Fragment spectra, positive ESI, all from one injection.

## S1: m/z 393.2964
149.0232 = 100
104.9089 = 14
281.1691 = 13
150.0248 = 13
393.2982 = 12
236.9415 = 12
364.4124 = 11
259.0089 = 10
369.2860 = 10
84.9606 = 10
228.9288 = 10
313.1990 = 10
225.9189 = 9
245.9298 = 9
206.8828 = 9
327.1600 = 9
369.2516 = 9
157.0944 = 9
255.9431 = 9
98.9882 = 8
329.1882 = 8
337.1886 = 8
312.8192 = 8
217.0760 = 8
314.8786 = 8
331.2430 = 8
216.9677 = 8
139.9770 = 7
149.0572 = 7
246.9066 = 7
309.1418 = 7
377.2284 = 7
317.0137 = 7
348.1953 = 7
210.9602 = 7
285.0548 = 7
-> Best ion formula, uncertain: C22H42NaO4+. This spectrum alone may not be enough to confirm it. RT 0.0 min.

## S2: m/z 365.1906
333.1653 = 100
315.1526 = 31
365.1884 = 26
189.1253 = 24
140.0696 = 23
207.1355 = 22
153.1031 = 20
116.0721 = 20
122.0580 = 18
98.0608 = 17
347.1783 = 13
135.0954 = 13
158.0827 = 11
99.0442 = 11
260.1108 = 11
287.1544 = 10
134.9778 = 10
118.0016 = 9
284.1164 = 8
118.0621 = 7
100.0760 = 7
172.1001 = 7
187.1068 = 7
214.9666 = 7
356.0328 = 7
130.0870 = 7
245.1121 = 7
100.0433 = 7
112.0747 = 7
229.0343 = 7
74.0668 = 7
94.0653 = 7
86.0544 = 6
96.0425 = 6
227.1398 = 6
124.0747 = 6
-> Best ion formula, uncertain: C15H29N2O8+. RT 0.4 min.
Peak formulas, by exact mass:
  94.0653 C6H8N+
  98.0608 C5H8NO+
  99.0442 C5H7O2+
  100.0760 C5H10NO+
  112.0747 C6H10NO+
  124.0747 C7H10NO+
  130.0870 C6H12NO2+
  140.0696 C7H10NO2+
  153.1031 C8H13N2O+
  158.0827 C10H10N2+•
  187.1068 C8H15N2O3+ loss of C7H14O5
  227.1398 C11H19N2O3+ loss of C4H10O5
  245.1121 C10H17N2O5+ loss of C5H12O3
  333.1653 C14H25N2O7+ loss of CH4O
  365.1884 C15H29N2O8+ (precursor)

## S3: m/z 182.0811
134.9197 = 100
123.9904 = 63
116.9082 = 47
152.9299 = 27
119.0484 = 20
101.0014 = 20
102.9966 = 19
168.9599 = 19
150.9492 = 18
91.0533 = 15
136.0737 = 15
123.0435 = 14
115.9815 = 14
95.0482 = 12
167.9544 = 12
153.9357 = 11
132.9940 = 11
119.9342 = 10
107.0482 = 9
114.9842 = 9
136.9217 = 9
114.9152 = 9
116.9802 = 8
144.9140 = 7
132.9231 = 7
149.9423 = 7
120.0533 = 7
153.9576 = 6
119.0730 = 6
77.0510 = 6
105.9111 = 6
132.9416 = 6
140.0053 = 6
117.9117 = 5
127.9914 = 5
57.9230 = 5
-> Best ion formula, uncertain: C9H12NO3+. Much of the strong signal is not assigned to this ion. RT 0.4 min.

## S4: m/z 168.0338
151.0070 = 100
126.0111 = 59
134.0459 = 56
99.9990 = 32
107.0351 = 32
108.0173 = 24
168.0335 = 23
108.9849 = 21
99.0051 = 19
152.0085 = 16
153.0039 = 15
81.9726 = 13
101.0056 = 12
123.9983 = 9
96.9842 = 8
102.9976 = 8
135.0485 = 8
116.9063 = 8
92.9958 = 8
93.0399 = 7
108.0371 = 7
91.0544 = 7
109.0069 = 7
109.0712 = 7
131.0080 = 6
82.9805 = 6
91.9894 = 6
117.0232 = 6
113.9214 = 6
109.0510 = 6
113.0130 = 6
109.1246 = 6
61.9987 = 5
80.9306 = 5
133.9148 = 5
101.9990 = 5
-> Likely 6-Thioguanine, Nc1nc(=S)c2[nH]cnc2[nH]1 (C5H5N5S, [M+H]+). RT 0.5 min.
Chance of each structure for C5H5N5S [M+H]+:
  6-Thioguanine, Nc1nc(=S)c2[nH]cnc2[nH]1 (0.83)
  8-amino-3,7-dihydropurine-2-thione, Nc1nc2[nH]c(=S)ncc2[nH]1 (0.03)
  not listed (0.14)
Peak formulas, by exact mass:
  107.0351 C4H3N4+ loss of CH3NS
  108.9849 C4HN2S+ loss of CH5N3
  109.0510 C4H5N4+ loss of CHNS
  126.0111 C4H4N3S+ loss of CH2N2
  134.0459 C5H4N5+ loss of H2S
  151.0070 C5H3N4S+ loss of NH3
  168.0335 C5H6N5S+ (precursor)

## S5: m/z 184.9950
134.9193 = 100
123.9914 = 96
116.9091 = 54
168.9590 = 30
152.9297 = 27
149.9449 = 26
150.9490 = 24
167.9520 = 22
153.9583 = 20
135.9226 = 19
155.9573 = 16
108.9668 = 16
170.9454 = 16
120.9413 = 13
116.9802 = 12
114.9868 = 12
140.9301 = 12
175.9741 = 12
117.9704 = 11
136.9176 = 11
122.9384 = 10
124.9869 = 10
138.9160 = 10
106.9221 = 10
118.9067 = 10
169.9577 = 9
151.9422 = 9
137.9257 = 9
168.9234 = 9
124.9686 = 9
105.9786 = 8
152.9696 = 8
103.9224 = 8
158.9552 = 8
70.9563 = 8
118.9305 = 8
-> Likely inorganic or metal-containing ion. RT 0.5 min.

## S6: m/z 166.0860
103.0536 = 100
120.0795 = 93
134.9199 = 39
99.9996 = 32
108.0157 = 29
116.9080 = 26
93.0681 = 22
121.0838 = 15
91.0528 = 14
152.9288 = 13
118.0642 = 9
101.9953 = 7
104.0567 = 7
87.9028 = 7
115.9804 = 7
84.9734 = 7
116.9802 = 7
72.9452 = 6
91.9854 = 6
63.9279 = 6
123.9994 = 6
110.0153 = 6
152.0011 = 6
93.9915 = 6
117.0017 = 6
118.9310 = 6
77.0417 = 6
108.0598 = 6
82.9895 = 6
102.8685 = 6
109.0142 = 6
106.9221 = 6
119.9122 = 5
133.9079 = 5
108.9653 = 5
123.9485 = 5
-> Composition C9H12NO2+; not identified further. RT 0.6 min.

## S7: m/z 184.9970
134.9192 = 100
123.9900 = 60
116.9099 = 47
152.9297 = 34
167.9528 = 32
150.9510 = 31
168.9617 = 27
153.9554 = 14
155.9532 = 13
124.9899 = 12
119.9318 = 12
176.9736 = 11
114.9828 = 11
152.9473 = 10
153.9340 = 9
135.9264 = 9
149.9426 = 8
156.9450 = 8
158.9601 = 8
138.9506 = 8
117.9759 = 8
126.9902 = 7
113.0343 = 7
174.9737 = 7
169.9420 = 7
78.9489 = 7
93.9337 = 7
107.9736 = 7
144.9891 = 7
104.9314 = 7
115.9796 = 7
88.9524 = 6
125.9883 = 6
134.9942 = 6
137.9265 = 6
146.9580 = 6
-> Likely inorganic or metal-containing ion. RT 0.7 min.

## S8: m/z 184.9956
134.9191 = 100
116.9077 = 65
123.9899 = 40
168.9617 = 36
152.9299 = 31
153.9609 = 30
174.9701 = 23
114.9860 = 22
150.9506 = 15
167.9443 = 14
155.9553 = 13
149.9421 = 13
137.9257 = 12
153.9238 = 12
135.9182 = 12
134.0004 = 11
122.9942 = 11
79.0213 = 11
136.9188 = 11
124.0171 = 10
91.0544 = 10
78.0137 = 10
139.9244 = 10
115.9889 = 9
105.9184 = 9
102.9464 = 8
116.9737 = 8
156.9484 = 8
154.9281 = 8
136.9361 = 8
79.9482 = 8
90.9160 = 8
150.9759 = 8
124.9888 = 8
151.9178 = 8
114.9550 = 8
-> Likely inorganic or metal-containing ion. This scan alone may not settle the call. RT 1.3 min.

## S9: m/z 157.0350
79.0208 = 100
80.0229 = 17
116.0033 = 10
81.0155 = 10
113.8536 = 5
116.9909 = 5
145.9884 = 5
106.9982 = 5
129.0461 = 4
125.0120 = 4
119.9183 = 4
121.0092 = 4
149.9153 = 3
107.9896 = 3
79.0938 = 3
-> Best ion formula, uncertain: C4H13O2S2+. This spectrum alone may not be enough to confirm it. RT 1.4 min.
Peak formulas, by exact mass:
  79.0208 C2H7OS+ loss of C2H6OS
  106.9982 C3H7S2+ loss of CH6O2

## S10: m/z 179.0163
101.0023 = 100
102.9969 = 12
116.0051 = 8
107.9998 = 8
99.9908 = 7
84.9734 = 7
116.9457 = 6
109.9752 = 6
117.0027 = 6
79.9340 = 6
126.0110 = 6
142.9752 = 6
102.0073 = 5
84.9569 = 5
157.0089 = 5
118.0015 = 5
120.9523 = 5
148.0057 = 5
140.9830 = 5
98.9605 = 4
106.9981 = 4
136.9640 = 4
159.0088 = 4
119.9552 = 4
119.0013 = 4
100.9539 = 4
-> Best ion formula, uncertain: C4H12NaO2S2+. Another ion of the same compound would help confirm this. RT 1.4 min.
Peak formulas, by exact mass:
  101.0023 C2H6NaOS+ loss of C2H6OS
  106.9981 C3H7S2+ loss of CH5NaO2

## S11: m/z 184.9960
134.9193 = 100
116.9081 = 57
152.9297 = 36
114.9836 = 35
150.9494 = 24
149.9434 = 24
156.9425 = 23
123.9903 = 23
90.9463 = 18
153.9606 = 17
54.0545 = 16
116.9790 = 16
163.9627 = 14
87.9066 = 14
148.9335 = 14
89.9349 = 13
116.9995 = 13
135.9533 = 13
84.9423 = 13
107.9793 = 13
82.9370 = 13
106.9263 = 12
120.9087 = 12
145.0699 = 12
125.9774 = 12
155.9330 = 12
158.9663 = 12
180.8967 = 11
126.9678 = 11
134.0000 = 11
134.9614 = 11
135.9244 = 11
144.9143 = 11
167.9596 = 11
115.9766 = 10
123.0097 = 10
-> Likely inorganic or metal-containing ion. This scan alone may not settle the call. RT 1.8 min.

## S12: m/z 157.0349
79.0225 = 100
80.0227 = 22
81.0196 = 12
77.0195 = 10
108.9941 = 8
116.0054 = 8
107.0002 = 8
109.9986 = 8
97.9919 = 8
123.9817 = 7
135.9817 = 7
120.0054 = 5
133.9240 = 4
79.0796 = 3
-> Best ion formula, uncertain: C4H13O2S2+. This spectrum alone may not be enough to confirm it. RT 1.9 min.

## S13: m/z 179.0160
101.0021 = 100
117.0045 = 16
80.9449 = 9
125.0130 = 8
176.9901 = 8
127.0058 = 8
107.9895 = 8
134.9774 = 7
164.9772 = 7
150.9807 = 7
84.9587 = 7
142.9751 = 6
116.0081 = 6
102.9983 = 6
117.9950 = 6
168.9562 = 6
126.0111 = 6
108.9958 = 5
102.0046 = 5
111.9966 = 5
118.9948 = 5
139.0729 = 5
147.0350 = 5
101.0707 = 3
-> Best ion formula, uncertain: C4H12NaO2S2+. Another ion of the same compound would help confirm this. RT 2.2 min.
Peak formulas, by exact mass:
  101.0021 C2H6NaOS+ loss of C2H6OS

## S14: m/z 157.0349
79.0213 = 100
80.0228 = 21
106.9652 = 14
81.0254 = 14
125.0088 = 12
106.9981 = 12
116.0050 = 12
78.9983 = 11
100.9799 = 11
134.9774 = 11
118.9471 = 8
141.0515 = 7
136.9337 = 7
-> Composition C4H13O2S2+; not identified further. This scan alone may not settle the call. RT 2.6 min.
Peak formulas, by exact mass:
  79.0213 C2H7OS+ loss of C2H6OS
  106.9981 C3H7S2+ loss of CH6O2
  125.0088 C3H9OS2+ loss of CH4O

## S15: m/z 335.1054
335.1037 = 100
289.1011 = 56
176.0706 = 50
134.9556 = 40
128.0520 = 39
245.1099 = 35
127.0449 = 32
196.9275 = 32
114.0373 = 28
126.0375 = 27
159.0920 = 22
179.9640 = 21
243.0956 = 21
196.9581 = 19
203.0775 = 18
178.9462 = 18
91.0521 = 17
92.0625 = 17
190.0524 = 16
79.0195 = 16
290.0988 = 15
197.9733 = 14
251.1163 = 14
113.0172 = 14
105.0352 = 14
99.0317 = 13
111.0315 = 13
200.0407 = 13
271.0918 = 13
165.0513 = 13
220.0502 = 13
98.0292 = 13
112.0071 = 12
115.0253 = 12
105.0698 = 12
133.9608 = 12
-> Tentatively Penicillin G, CC1(C)SC2C(NC(=O)Cc3ccccc3)C(=O)N2C1C(=O)O or a related isomer (C16H18N2O4S, [M+H]+). RT 2.9 min.
Chance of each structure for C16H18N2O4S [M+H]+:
  Penicillin G, CC1(C)SC2C(NC(=O)Cc3ccccc3)C(=O)N2C1C(=O)O (0.58)
  benzylpenillic acid, CC1(C)SC2C(C(=O)O)N=C(Cc3ccccc3)N2C1C(=O)O (0.05)
  not listed (0.37)
Peak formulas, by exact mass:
  92.0625 C7H8+•
  105.0698 C8H9+
  111.0315 C5H5NO2+•
  112.0071 CH6NO3S+
  113.0172 C4H5N2S+
  114.0373 C5H8NS+
  126.0375 C6H8NS+
  128.0520 C6H10NS+
  159.0920 C10H11N2+ loss of C6H8O4S
  176.0706 C10H10NO2+ loss of C6H9NO2S
  190.0524 C7H12NO3S+ loss of C9H7NO
  200.0407 C11H8N2S+•
  243.0956 C14H15N2S+ loss of C2H4O4
  245.1099 C14H17N2S+ loss of C2H2O4
  251.1163 C16H15N2O+ loss of H4O3S
  289.1011 C15H17N2O2S+ loss of CH2O2
  335.1037 C16H19N2O4S+ (precursor)

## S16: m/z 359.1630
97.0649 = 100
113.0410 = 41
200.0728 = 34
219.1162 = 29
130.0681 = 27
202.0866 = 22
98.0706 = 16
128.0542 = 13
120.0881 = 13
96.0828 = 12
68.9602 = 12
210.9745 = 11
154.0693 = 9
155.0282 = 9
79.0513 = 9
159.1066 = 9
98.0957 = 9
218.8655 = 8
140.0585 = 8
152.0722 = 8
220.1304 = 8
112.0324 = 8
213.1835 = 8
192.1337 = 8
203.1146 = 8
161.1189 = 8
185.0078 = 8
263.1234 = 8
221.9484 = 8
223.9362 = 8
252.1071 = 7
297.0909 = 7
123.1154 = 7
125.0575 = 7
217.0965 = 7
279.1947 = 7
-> Likely Cilastatin, CC1(C)CC1C(=O)NC(=CCCCCSCC(N)C(=O)O)C(=O)O (C16H26N2O5S, [M+H]+). Class: Carboxylic acids and derivatives. RT 3.0 min.
Chance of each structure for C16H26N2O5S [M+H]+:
  Cilastatin, CC1(C)CC1C(=O)NC(=CCCCCSCC(N)C(=O)O)C(=O)O (0.78)
  C=C(C)C(C)C(=O)NC(=CCCCCSCC(N)C(=O)O)C(=O)O (0.07)
  CCCC(C=C(NC(=O)C1CC1(C)C)C(=O)O)SCC(N)C(=O)O (0.05)
  CC(N)(SCCCCC=C(NC(=O)C1CC1(C)C)C(=O)O)C(=O)O (0.04)
  CC1(C)CC1C(=O)NC(=CCCCCSC(N)CC(=O)O)C(=O)O (0.04)
  not listed (0.02)
Peak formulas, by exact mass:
  97.0649 C6H9O+ (piece *C(=O)C1CC1(C)C)
  98.0957 C6H12N+
  113.0410 C6H9S+
  130.0681 C6H12NS+
  154.0693 C8H12NS+
  155.0282 C6H7N2OS+
  200.0728 C9H14NO2S+ loss of C7H13NO3
  213.1835 C13H25O2+ loss of C3H2N2O3S
  219.1162 C9H19N2O2S+ loss of C7H8O3
  297.0909 C13H17N2O4S+ loss of C3H10O

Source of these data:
Mass spectrometer: maXis
Dose: 1uM
Run type: standard
Method: maXis, positive mode
Material: 137 standards mixture
Study: 137 Standards maXis No Background Positive
